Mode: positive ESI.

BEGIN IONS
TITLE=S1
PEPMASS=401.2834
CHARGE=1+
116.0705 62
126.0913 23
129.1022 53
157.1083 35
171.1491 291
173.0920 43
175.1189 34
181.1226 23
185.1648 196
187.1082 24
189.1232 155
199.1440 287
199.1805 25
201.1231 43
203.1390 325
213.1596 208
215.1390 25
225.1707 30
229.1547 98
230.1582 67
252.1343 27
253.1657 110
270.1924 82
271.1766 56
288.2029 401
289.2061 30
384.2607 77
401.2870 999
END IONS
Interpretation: Fragments with one fitting formula: 173.0920 C7H13N2O3+, 171.1491 C9H19N2O+, 157.1083 C6H13N4O+, 129.1022 C6H13N2O+, 126.0913 C7H12NO+, 116.0705 C5H10NO2+. It comes off at 2.1 min.

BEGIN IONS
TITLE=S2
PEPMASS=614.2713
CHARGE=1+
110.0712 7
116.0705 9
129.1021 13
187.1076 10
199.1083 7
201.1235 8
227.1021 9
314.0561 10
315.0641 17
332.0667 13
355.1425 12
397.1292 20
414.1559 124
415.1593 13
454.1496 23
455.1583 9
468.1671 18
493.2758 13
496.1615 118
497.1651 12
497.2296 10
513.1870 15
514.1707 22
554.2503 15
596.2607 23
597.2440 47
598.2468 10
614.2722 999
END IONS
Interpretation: Neutral losses: NH3 to 597.2440, H2O to 596.2607, C2H4O2 to 554.2503. Fragments with one fitting formula: 129.1021 C6H13N2O+, 116.0705 C5H10NO2+, 110.0712 C5H8N3+. Formula candidates: C31H40N3O10+ (score 0.38, explains 89%); C32H36N7O6+ (score 0.16, explains 89%). It comes off at 2.1 min.

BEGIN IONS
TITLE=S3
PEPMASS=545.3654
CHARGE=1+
100.0392 19
102.0912 17
119.1178 15
128.1069 28 C7H14NO+
165.1022 20
168.1018 41 C9H14NO2+
183.1127 35 C9H15N2O2+
185.1283 155 C9H17N2O2+
201.1232 273 C9H17N2O3+
202.1267 16
227.1389 561 C11H19N2O3+
228.1427 39
243.1338 246 C11H19N2O4+
244.1376 17
267.1337 73 C13H19N2O4+
303.2389 642 C14H31N4O3+
304.2425 58
319.2338 174 C14H31N4O4+
320.2373 17
345.2494 66 C16H33N4O4+
361.2443 79 C16H33N4O5+
367.2338 29 C18H31N4O4+
385.2443 253 C18H33N4O5+
386.2475 31
401.2391 16
427.2549 177 C20H35N4O6+
428.2584 25
545.3655 999 C25H49N6O7+ (precursor)
END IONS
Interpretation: [M+H]+ of C25H48N6O7; a weak lead is CC(=O)N(O)CCCCCNC(=O)CCC(=O)NCCCCCNC(=O)CCC(=O)N(O)CCCCCN or something close to it. It comes off at 2.1 min.
Candidates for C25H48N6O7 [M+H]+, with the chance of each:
  CC(=O)N(O)CCCCCNC(=O)CCC(=O)N(O)CCCCCNC(=O)CCC(=O)NCCCCCN: 0.15
  CC(=O)NCCCCCNC(=O)CCC(=O)N(O)CCCCCNC(=O)CCC(=O)N(O)CCCCCN: 0.08
  CC(=O)N(O)CCCCCNC(=O)CCC(=O)NCCCCCNC(=O)CCC(=O)N(O)CCCCCN: 0.05
  not listed: 0.72

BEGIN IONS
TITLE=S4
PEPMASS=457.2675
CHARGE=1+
116.0706 103 C5H10NO2+
129.1022 88 C6H13N2O+
143.1178 28
171.1127 46 C8H15N2O2+
173.0920 109 C7H13N2O3+
183.1489 38
185.1288 34
185.1648 56 C10H21N2O+
196.0603 29
197.1284 26
199.1804 201 C11H23N2O+
201.1233 57 C9H17N2O3+
211.1439 37
213.0871 60 C9H13N2O4+
213.1234 29
213.1595 60 C11H21N2O2+
215.1391 36
227.1755 86 C12H23N2O2+
229.1185 46 C10H17N2O4+
229.1547 570 C11H21N2O3+
230.1134 32
230.1582 55
231.0975 999 C9H15N2O5+
232.1007 61
270.1809 56 C13H24N3O3+
341.2540 25
342.2025 50 C16H28N3O5+
439.1017 39
END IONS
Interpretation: Tentative composition C21H37N4O7+. It comes off at 2.1 min.

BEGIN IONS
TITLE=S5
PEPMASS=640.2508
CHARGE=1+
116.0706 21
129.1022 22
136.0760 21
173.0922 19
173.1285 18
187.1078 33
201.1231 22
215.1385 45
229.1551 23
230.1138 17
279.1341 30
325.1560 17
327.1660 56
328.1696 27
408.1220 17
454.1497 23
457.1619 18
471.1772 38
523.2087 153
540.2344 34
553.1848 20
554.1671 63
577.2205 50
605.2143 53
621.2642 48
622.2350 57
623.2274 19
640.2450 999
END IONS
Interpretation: Neutral losses: H2O + NH3 to 605.2143. Fragments with one fitting formula: 173.1285 C8H17N2O2+, 173.0922 C7H13N2O3+, 136.0760 C8H10NO+, 129.1022 C6H13N2O+, 116.0706 C5H10NO2+. It comes off at 2.1 min.

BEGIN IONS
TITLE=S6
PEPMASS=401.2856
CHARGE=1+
116.0705 37 C5H10NO2+
129.1022 37 C6H13N2O+
141.1022 28 C7H13N2O+
169.0971 35 C8H13N2O2+
171.1128 19
171.1491 110 C9H19N2O+
173.0922 26 C7H13N2O3+
175.1189 36 C6H15N4O2+
181.1225 19
185.1649 69 C10H21N2O+
186.1236 296 C8H16N3O2+
189.1233 67 C8H17N2O3+
199.1439 113 C10H19N2O2+
199.1807 18
201.1232 104 C9H17N2O3+
203.1389 92 C9H19N2O3+
213.1597 59 C11H21N2O2+
214.1185 100 C9H16N3O3+
225.1704 23 C11H21N4O+
229.1546 53 C11H21N2O3+
230.1582 18
253.1658 133 C12H21N4O2+
270.1923 94 C12H24N5O2+
271.1764 59 C12H23N4O3+
288.2029 543 C12H26N5O3+
289.2065 50
384.2608 52 C18H34N5O4+ (loss of NH3)
401.2870 999 C18H37N6O4+ (precursor)
END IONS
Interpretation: [M+H]+ of C18H36N6O4; probably isoleucylleucylarginine, CCC(C)C(N)C(=O)NC(CC(C)C)C(=O)NC(CCCN=C(N)N)C(=O)O or a near isomer. Class: Polypeptides. It comes off at 2.1 min.

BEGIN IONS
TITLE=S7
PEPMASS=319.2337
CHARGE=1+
100.0392 69 C4H6NO2+
102.0913 124 C5H12NO+
113.0709 290 C5H9N2O+
116.0706 67 C5H10NO2+
119.1178 110 C5H15N2O+
120.0807 71 C8H10N+
127.0864 31
129.1021 43 C6H13N2O+
130.0862 22
132.1019 85 C6H14NO2+
137.1074 21
138.0912 28
154.0861 71 C8H12NO2+
155.0814 23
159.1128 80 C7H15N2O2+
161.0743 160
165.1021 54 C9H13N2O+
166.0864 24
168.1021 36
177.1021 30
187.1076 61 C8H15N2O3+
189.0688 39
197.1283 21
201.1232 999 C9H17N2O3+
202.1266 38
212.0881 21
219.1339 87 C9H19N2O4+
319.2339 420 C14H31N4O4+ (precursor)
END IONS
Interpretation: Tentative composition C14H31N4O4+. It comes off at 2.1 min.

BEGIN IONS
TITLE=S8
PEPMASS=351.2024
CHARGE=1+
113.0709 13
116.0705 22
120.0807 46 C8H10N+
129.1022 13
143.0814 18
143.1180 12
157.1012 34 C12H13+
174.1277 132 C12H16N+
191.0848 12
192.1382 157 C12H18NO+
199.1228 12
200.1069 62 C13H14NO+
207.1128 53 C11H15N2O2+
217.1336 85 C13H17N2O+
233.1647 30 C14H21N2O+
234.1589 19
251.1866 550 C13H23N4O+
252.1903 48
253.1521 20
274.1432 11
291.1699 34 C16H23N2O3+ (loss of CH4N2O)
292.1542 37 C16H22NO4+ (loss of CH5N3)
299.1392 11
309.1808 14
316.1653 14
317.1495 63
351.2026 999 C17H27N4O4+ (precursor)
END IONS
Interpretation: C17H27N4O4+; most likely C17H26N4O4 as [M+H]+. No structure assigned. It comes off at 2.1 min.
Candidates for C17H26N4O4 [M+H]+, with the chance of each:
  NC(N)=NCCCC(O)C(Cc1ccccc1)NC(=O)CCC(=O)O (in silico): 0.21
  not listed: 0.79

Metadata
Instrument: Q Exactive
Run details: method: C18 reversed phase, positive mode DDA, Q Exactive; run type: pooled QC
Study: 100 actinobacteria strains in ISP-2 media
Tags: Streptomyces, Natural Products, Actinobacteria
Repository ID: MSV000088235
